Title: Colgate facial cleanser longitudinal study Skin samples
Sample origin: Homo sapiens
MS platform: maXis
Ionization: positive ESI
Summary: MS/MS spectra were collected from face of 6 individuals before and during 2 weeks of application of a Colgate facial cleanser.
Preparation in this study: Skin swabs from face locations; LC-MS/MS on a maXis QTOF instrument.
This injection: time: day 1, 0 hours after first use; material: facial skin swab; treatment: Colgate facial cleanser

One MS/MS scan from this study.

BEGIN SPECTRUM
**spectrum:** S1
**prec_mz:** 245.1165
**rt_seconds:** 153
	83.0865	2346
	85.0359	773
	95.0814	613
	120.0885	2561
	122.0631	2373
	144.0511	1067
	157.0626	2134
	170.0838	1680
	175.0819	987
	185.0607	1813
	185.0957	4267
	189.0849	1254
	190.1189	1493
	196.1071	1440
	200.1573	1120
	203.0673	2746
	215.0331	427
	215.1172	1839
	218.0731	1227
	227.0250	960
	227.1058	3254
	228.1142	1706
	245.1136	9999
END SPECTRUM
Main product ions: 227.1058 C15H15O2+, 185.0957 C13H13O+, 157.0626 C11H9O+. Ion formula C15H17O3+; adduct and structure open.
